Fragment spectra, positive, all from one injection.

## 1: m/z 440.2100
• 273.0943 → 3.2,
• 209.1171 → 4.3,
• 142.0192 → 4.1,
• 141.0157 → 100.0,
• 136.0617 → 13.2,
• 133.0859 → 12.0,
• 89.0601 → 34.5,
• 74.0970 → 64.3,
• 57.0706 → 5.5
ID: By mass alone: 89.0601 C4H9O2+, 74.0970 C4H12N+. No formula scored well. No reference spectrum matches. RT 4.1 min.

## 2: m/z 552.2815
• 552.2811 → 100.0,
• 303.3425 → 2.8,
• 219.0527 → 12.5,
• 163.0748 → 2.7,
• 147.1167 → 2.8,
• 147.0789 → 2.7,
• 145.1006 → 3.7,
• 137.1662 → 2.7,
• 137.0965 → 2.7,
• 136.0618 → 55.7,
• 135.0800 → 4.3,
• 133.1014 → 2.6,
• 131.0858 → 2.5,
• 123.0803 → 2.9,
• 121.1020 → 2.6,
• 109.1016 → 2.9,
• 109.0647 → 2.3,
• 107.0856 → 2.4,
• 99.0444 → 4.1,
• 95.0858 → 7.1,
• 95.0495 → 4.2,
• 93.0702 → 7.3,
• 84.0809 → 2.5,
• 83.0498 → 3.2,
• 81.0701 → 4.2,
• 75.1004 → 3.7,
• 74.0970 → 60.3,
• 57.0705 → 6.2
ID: By mass alone: 99.0444 C5H7O2+, 95.0858 C7H11+, 95.0495 C6H7O+, 93.0702 C7H9+, 81.0701 C6H9+. No formula scored well. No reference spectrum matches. RT 4.0 min.

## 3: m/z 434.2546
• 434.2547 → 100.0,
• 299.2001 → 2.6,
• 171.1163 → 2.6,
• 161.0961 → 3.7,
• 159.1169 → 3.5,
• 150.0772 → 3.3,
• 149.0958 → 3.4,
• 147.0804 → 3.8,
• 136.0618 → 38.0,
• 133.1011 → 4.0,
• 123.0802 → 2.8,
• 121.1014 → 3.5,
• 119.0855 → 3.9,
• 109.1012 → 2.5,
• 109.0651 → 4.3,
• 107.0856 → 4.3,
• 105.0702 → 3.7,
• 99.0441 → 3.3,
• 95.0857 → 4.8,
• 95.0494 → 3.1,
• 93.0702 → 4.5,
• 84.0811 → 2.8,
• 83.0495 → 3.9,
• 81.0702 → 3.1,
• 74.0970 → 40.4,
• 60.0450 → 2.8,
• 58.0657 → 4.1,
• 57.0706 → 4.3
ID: By mass alone: 150.0772 C6H8N5+, 147.0804 C10H11O+, 123.0802 C8H11O+, 119.0855 C9H11+, 109.1012 C8H13+, 109.0651 C7H9O+, 107.0856 C8H11+, 105.0702 C8H9+, 99.0441 C5H7O2+, 95.0857 C7H11+, 95.0494 C6H7O+, 93.0702 C7H9+, 84.0811 C5H10N+, 83.0495 C5H7O+, 81.0702 C6H9+. No formula scored well. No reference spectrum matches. RT 3.9 min.

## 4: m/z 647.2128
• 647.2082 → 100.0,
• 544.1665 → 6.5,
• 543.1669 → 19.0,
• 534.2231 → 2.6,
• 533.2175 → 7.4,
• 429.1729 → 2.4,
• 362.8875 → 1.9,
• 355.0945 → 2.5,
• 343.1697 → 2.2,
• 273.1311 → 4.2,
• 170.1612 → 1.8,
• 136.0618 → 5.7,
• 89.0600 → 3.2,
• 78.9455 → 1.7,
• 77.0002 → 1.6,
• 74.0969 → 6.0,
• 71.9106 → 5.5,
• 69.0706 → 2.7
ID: By mass alone: 89.0600 C4H9O2+, 74.0969 C4H12N+. No formula scored well. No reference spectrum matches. RT 4.1 min.

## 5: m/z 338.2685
• 338.2689 → 5.6 = C20H36NO3+ (precursor),
• 320.2587 → 7.9 = C20H34NO2+ (H2O lost),
• 293.1385 → 4.2,
• 215.1067 → 5.2,
• 153.0910 → 35.8 = C9H13O2+,
• 147.1164 → 5.8,
• 145.1011 → 4.3,
• 136.0619 → 8.4,
• 135.1165 → 5.4,
• 135.0805 → 8.6 = C9H11O+,
• 133.1012 → 4.4,
• 121.1013 → 8.0,
• 119.0858 → 5.4 = C9H11+,
• 109.1014 → 6.6 = C8H13+,
• 109.0651 → 4.0,
• 107.0857 → 15.0 = C8H11+,
• 105.0701 → 5.0 = C8H9+,
• 99.0444 → 4.2 = C5H7O2+,
• 95.0860 → 10.2 = C7H11+,
• 95.0494 → 3.8,
• 93.0703 → 7.6 = C7H9+,
• 85.0652 → 3.8,
• 81.0705 → 9.5 = C6H9+,
• 75.1003 → 3.8,
• 74.0970 → 100.0,
• 69.0704 → 4.4 = C5H9+,
• 60.0451 → 11.0,
• 57.0705 → 9.7 = C4H9+
ID: Composition C20H36NO3+; not identified further. A better scan would help confirm this. RT 4.2 min.

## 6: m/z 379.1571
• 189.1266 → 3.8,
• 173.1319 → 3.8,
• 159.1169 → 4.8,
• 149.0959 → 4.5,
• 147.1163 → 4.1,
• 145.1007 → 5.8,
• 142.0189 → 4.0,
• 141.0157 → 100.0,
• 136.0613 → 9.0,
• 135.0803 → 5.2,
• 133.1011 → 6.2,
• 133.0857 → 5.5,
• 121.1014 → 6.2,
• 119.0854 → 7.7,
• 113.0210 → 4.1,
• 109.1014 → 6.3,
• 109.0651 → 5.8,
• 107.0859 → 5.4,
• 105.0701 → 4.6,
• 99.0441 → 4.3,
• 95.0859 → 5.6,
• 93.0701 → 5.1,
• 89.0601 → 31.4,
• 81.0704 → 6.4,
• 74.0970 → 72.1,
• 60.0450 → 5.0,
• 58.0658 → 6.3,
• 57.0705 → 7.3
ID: By mass alone: 135.0803 C9H11O+, 119.0854 C9H11+, 109.1014 C8H13+, 109.0651 C7H9O+, 107.0859 C8H11+, 95.0859 C7H11+, 93.0701 C7H9+, 89.0601 C4H9O2+, 81.0704 C6H9+, 74.0970 C4H12N+. No formula scored well. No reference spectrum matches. RT 4.0 min.

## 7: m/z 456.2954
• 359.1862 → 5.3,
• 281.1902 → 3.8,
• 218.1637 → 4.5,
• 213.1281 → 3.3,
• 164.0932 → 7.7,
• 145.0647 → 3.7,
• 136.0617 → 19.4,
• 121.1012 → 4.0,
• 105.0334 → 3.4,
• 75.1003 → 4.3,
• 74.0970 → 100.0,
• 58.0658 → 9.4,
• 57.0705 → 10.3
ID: By mass alone: 164.0932 C7H10N5+, 74.0970 C4H12N+. No formula scored well. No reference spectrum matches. RT 4.1 min.

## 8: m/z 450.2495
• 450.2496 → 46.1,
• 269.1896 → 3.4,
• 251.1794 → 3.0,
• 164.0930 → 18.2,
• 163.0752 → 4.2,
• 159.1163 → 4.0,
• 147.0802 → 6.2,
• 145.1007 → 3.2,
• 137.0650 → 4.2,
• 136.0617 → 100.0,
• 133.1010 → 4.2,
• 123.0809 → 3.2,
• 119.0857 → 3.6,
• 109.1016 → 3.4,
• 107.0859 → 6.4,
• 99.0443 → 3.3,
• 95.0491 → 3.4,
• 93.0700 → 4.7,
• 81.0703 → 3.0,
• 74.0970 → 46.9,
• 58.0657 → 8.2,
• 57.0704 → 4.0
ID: By mass alone: 164.0930 C7H10N5+, 147.0802 C10H11O+, 107.0859 C8H11+, 74.0970 C4H12N+. Tentative formulas, best first: C25H32N5O3+, score 0.42. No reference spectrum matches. RT 4.0 min.

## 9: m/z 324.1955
• 307.1566 → 9.0,
• 267.1739 → 18.6 = C19H23O+ (C2H3NO lost),
• 266.1621 → 18.1,
• 265.1584 → 80.5 = C19H21O+ (C2H5NO lost),
• 263.1632 → 11.3,
• 261.1476 → 8.6,
• 251.1384 → 23.4,
• 250.1350 → 100.0 = C18H18O+•,
• 217.1584 → 14.8 = C15H21O+,
• 189.1635 → 13.0 = C14H21+,
• 167.1066 → 32.0 = C10H15O2+,
• 159.1168 → 11.2,
• 149.0956 → 9.1 = C10H13O+,
• 147.1168 → 9.9,
• 136.0616 → 14.4,
• 133.1012 → 34.4,
• 121.1012 → 20.4,
• 119.0856 → 10.9 = C9H11+,
• 109.1012 → 8.1 = C8H13+,
• 109.0651 → 9.2 = C7H9O+,
• 107.0857 → 27.3 = C8H11+,
• 105.0701 → 13.6 = C8H9+,
• 95.0859 → 17.0 = C7H11+,
• 93.0704 → 11.1 = C7H9+,
• 81.0704 → 17.3 = C6H9+,
• 74.0969 → 78.8 = C4H12N+,
• 60.0451 → 21.9 = C2H6NO+,
• 57.0705 → 9.9 = C4H9+
ID: Tentative composition C21H26NO2+. RT 4.1 min.

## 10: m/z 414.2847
• 355.1906 → 3.6,
• 313.1786 → 3.6,
• 309.1835 → 14.1,
• 299.2000 → 14.7 = C20H27O2+,
• 297.1835 → 4.7,
• 269.1874 → 4.2,
• 268.1773 → 4.9,
• 267.1741 → 18.4 = C19H23O+,
• 253.1944 → 3.4,
• 251.1792 → 6.9 = C19H23+,
• 249.1638 → 11.6,
• 218.0856 → 4.6,
• 211.1116 → 9.1 = C15H15O+,
• 193.1015 → 6.6 = C15H13+,
• 187.1107 → 3.9,
• 173.0960 → 4.6 = C12H13O+,
• 171.1166 → 3.3,
• 145.1006 → 4.7,
• 136.0617 → 25.1,
• 121.1012 → 3.3,
• 107.0858 → 4.5 = C8H11+,
• 95.0858 → 4.5 = C7H11+,
• 81.0702 → 4.1 = C6H9+,
• 75.1003 → 4.0,
• 74.0969 → 100.0 = C4H12N+,
• 60.0451 → 7.6 = C2H6NO+,
• 58.0657 → 3.9,
• 57.0706 → 8.3 = C4H9+
ID: Tentative composition C22H40NO6+. RT 4.0 min.

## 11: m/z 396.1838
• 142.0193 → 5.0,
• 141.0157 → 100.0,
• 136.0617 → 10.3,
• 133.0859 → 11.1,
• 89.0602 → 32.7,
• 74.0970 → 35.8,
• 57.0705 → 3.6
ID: By mass alone: 89.0602 C4H9O2+. No formula scored well. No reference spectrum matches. RT 3.9 min.

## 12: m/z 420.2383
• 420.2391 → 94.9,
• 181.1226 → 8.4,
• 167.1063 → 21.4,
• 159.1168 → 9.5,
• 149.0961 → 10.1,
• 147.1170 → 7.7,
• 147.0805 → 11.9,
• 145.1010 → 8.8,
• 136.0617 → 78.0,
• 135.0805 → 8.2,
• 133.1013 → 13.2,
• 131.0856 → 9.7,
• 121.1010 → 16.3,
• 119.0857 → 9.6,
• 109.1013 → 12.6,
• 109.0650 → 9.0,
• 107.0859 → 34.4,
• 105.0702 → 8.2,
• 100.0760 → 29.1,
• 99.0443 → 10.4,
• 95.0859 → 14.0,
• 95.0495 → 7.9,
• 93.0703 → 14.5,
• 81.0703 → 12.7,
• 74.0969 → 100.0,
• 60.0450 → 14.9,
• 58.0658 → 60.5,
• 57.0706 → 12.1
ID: By mass alone: 149.0961 C10H13O+, 135.0805 C9H11O+, 119.0857 C9H11+, 109.1013 C8H13+, 109.0650 C7H9O+, 107.0859 C8H11+, 105.0702 C8H9+, 100.0760 C5H10NO+, 99.0443 C5H7O2+, 95.0859 C7H11+, 95.0495 C6H7O+, 93.0703 C7H9+, 81.0703 C6H9+, 74.0969 C4H12N+. No formula scored well. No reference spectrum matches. RT 4.0 min.

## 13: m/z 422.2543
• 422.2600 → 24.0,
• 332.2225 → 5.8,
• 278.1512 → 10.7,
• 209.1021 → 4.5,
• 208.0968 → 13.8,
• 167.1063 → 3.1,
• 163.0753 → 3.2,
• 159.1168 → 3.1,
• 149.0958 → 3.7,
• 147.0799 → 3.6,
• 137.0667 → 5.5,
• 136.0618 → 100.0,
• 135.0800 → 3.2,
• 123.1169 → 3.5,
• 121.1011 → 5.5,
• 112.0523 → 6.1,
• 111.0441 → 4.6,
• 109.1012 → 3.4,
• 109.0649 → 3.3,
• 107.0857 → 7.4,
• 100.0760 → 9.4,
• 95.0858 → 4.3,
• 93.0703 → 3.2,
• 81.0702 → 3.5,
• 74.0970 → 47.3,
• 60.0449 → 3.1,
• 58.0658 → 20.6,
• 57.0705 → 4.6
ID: By mass alone: 107.0857 C8H11+, 100.0760 C5H10NO+, 74.0970 C4H12N+. No formula scored well. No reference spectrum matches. RT 4.0 min.

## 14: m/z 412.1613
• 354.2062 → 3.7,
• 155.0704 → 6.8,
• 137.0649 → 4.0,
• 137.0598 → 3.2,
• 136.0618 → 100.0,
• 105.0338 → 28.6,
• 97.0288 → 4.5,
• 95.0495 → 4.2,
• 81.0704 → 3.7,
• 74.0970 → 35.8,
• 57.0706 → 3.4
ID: By mass alone: 155.0704 C8H11O3+, 74.0970 C4H12N+. No formula scored well. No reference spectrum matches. RT 4.0 min.

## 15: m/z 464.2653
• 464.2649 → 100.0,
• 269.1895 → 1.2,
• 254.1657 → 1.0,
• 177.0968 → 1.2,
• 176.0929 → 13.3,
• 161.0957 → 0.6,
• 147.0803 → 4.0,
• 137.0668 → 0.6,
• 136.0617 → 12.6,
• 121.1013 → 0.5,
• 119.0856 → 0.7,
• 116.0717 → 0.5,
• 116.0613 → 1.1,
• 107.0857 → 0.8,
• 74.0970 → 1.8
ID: By mass alone: 147.0803 C10H11O+, 119.0856 C9H11+, 107.0857 C8H11+, 74.0970 C4H12N+. No formula scored well. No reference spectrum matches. RT 4.2 min.

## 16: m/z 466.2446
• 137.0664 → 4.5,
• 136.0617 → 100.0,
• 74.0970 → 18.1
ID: By mass alone: 74.0970 C4H12N+. No formula scored well. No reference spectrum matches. RT 4.1 min.

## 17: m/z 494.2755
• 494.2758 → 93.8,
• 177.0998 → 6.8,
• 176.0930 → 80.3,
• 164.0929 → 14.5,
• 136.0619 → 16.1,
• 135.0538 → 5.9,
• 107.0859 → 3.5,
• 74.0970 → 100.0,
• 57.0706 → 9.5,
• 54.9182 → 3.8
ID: By mass alone: 164.0929 C7H10N5+, 74.0970 C4H12N+. Tentative formulas, best first: C27H36N5O4+, score 0.10. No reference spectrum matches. RT 4.2 min.

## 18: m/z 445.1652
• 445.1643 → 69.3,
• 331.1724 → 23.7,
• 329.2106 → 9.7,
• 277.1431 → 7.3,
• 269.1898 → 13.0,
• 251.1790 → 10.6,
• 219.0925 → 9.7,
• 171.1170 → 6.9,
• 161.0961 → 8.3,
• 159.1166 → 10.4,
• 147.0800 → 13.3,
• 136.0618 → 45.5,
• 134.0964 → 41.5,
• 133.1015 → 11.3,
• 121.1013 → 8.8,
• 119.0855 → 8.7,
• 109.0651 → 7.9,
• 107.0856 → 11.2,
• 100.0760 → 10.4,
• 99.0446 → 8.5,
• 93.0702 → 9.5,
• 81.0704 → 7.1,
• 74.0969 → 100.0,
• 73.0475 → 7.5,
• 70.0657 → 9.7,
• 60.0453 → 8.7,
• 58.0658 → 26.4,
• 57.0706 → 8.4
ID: By mass alone: 134.0964 C9H12N+, 119.0855 C9H11+, 109.0651 C7H9O+, 107.0856 C8H11+, 100.0760 C5H10NO+, 99.0446 C5H7O2+, 93.0702 C7H9+, 81.0704 C6H9+, 74.0969 C4H12N+, 70.0657 C4H8N+. No formula scored well. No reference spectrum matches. RT 4.2 min.

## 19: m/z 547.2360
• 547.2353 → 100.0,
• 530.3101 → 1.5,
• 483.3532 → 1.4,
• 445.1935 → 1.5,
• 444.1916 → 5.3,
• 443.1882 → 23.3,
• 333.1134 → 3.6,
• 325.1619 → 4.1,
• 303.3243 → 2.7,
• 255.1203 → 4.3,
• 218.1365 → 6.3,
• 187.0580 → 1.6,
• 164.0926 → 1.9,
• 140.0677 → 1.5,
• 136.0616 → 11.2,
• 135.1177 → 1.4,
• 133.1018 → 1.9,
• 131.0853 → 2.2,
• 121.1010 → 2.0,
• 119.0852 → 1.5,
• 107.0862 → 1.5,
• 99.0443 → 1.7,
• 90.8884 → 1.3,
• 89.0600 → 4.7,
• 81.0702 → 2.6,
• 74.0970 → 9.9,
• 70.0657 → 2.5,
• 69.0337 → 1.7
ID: By mass alone: 119.0852 C9H11+, 99.0443 C5H7O2+, 89.0600 C4H9O2+, 81.0702 C6H9+, 74.0970 C4H12N+, 70.0657 C4H8N+, 69.0337 C4H5O+. No formula scored well. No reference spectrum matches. RT 4.0 min.

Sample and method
Source given for the study: environmental samples
Acquired on: Q Exactive HF
Study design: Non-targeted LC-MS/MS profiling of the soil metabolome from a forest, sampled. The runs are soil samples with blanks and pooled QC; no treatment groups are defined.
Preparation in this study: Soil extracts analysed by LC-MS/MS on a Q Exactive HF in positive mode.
Setting: forest
Method: positive mode LC-MS/MS, Q Exactive HF
Material: forest soil
Dataset: Tuebingen Forest Soil Meta-Metabolome
Keywords: Soil, Meta-Metabolome
Repository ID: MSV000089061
